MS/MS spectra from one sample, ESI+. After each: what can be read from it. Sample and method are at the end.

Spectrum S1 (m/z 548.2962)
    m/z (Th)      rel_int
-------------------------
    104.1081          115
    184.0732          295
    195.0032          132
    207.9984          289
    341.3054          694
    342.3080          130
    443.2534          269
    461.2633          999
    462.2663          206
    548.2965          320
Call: Ion formula C24H48NNaO9P+; adduct and structure open. Retention time: 439 s.
Peaks: 104.1081: C5H14NO+ | 195.0032: C3H9NaO6P+ | 207.9984: C3H8NNaO6P+ | 341.3054: C21H41O3+ | 443.2534: C21H41NaO6P+ loss of C3H7NO3 | 548.2965: precursor

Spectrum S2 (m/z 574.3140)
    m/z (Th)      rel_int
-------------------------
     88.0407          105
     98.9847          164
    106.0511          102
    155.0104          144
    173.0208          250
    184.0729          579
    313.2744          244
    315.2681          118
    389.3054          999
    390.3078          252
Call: Tentatively the lipid LPS 22:4 (C28H48NO9P, [M+H]+). Retention time: 415 s.
Peaks: 98.9847: H4O4P+ | 106.0511: C3H8NO3+ | 155.0104: C3H8O5P+ | 173.0208: C3H10O6P+ | 184.0729: C5H15NO4P+ | 313.2744: C19H37O3+ | 315.2681: C22H35O+ | 389.3054: C25H41O3+ loss of C3H8NO6P

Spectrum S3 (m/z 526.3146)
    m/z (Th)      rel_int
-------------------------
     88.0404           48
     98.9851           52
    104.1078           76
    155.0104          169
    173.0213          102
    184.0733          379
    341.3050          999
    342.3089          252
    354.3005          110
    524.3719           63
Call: Tentatively the lipid LPS 18:0 (C24H48NO9P, [M+H]+). Retention time: 436 s.
Peaks: 88.0404: C3H6NO2+ | 98.9851: H4O4P+ | 104.1078: C5H14NO+ | 155.0104: C3H8O5P+ | 173.0213: C3H10O6P+ | 184.0733: C5H15NO4P+ | 341.3050: C21H41O3+ loss of C3H8NO6P | 354.3005: C21H40NO3+ loss of C3H9O6P

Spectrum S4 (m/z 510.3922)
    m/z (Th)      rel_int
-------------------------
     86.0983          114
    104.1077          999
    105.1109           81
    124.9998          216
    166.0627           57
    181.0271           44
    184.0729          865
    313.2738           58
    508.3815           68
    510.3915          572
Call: Likely the lipid LPC O-18:0 (C26H56NO6P, [M+H]+). Retention time: 442 s.
Peaks: 104.1077: C5H14NO+ | 124.9998: C2H6O4P+ | 166.0627: C5H13NO3P+ | 181.0271: C5H10O5P+ | 184.0729: C5H15NO4P+ | 313.2738: C19H37O3+ loss of C7H20NO3P | 510.3915: precursor

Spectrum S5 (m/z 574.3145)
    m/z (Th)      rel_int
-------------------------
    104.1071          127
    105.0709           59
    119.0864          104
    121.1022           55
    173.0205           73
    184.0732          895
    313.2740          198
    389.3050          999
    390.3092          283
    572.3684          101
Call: Tentatively the lipid LPS 22:4 (C28H48NO9P, [M+H]+). Retention time: 413 s.
Peaks: 104.1071: C5H14NO+ | 105.0709: C8H9+ | 119.0864: C9H11+ | 121.1022: C9H13+ | 173.0205: C3H10O6P+ | 184.0732: C5H15NO4P+ | 313.2740: C19H37O3+ | 389.3050: C25H41O3+ loss of C3H8NO6P

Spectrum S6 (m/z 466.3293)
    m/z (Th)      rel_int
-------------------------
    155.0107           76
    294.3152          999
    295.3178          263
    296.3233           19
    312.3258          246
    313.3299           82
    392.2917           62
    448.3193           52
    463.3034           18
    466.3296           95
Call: Ion formula C23H49NO6P+; adduct and structure open. Retention time: 432 s.

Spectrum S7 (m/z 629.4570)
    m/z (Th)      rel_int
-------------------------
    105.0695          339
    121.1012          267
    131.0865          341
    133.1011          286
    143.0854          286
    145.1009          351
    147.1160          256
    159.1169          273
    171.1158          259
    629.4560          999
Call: Best ion formula, uncertain: C42H61O4+. Retention time: 413 s.
Peaks: 105.0695: C8H9+ | 121.1012: C9H13+ | 131.0865: C10H11+ | 133.1011: C10H13+ | 143.0854: C11H11+ | 145.1009: C11H13+ | 159.1169: C12H15+ | 629.4560: precursor

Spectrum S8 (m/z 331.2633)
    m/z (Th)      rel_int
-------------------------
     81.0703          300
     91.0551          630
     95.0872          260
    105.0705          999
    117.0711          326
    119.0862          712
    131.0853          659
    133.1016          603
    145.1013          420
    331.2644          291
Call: C22H35O2+; most likely C22H34O2 as [M+H]+. No structure assigned. Retention time: 434 s.
Peaks: 81.0703: C6H9+ | 91.0551: C7H7+ | 105.0705: C8H9+ | 117.0711: C9H9+ | 119.0862: C9H11+ | 131.0853: C10H11+ | 133.1016: C10H13+ loss of C12H22O2 | 145.1013: C11H13+ loss of C11H22O2 | 331.2644: precursor

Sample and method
Sample origin: Kyphosus vaigiensis
Mass spectrometer: maXis
Preparation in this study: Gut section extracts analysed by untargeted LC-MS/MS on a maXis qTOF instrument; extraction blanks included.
Study design: Untargeted metabolomics of gut sections from Kyphosus fish fed monodiets of seaweeds (Sargassum, Gracilaria or a mixture) in captivity, compared with wild-caught fish. The design compares diets and gut sections.
Material: pyloric caeca
Treatment: Sargassum diet
Setting: farmed
Dataset: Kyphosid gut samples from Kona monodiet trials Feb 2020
